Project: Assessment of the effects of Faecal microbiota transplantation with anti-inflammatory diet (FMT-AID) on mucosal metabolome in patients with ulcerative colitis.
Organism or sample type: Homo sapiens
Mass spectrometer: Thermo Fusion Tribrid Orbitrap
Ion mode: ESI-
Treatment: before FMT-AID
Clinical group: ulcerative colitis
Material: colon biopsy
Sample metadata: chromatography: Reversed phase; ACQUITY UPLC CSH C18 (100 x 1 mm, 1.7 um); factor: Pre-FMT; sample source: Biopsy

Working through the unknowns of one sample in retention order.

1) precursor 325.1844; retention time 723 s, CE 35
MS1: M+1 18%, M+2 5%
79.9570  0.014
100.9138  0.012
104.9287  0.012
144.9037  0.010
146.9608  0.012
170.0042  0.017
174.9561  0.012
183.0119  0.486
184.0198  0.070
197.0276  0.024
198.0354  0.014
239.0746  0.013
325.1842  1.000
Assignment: [M-H]- of C18H30O3S; a weak lead is 4-dodecan-6-ylbenzenesulfonic acid, CCCCCCC(CCCCC)c1ccc(S(=O)(=O)O)cc1 or something close to it. Confidence 0.52.
Chance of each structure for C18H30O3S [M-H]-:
4-dodecan-3-ylbenzenesulfonic acid, CCCCCCCCCC(CC)c1ccc(S(=O)(=O)O)cc1, p=0.30
4-dodecan-2-ylbenzenesulfonic acid, CCCCCCCCCCC(C)c1ccc(S(=O)(=O)O)cc1, p=0.09
4-dodecan-6-ylbenzenesulfonic acid, CCCCCCC(CCCCC)c1ccc(S(=O)(=O)O)cc1, p=0.03
4-(4,6,8-trimethylnonan-3-yl)benzenesulfonic acid, CCC(c1ccc(S(=O)(=O)O)cc1)C(C)CC(C)CC(C)C, p=0.03
not listed, p=0.55
Peaks:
325.1842 precursor
197.0276 C9H9O3S-
184.0198 C8H8O3S-•
183.0119 C8H7O3S-

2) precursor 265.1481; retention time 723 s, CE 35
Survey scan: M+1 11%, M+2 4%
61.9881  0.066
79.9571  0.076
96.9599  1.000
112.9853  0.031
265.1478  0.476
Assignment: [M-H]- of C12H26O4S; probably Dodecyl sulfate, CCCCCCCCCCCCOS(=O)(=O)O or a near isomer. Likely class: Organic sulfuric acids and derivatives. Confidence 0.80.
Chance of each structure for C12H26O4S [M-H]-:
Dodecyl sulfate, CCCCCCCCCCCCOS(=O)(=O)O, p=0.45
not listed, p=0.55
Peaks:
265.1478 precursor
96.9599 HO4S-

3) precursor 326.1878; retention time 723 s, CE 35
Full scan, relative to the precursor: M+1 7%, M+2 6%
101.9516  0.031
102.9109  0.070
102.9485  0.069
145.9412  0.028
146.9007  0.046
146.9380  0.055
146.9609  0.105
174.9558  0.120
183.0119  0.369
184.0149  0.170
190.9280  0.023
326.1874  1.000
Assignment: Composition C18H29O3S-; not identified further. The selected precursor is its M+1 isotope peak.

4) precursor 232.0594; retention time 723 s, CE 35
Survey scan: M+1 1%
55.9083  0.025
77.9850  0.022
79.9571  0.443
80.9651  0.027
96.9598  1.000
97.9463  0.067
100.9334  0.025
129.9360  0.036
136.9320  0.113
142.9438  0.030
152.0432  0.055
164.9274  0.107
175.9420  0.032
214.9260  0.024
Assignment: Likely multiply charged ion. Another ion of the same compound would help confirm this. Confidence 0.90.

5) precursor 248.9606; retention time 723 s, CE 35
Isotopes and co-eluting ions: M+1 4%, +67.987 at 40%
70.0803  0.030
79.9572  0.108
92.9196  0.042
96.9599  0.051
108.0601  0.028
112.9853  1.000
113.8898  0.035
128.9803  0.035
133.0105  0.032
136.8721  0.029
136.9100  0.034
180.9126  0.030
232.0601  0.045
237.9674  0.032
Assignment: Likely inorganic or metal-containing ion. A better scan would help confirm this. Confidence 0.78.

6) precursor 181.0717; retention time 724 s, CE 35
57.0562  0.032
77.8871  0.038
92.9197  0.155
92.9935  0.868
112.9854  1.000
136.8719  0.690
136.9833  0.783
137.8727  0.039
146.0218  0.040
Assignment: Tentative composition C6H13O6-. Some main peaks are unassigned, so the spectrum may be mixed. The spectrum may be mixed.

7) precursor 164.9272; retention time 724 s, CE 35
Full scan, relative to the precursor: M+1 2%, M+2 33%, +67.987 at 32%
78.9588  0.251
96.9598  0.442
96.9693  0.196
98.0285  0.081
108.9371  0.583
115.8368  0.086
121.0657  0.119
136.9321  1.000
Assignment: Likely inorganic or metal-containing ion. Confidence 0.80.

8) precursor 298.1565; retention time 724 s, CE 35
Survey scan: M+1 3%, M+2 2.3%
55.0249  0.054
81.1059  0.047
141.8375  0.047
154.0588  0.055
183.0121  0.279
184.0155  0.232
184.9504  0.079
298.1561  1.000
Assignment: Composition C16H25O3S-; not identified further. The selected precursor is its M+1 isotope peak.
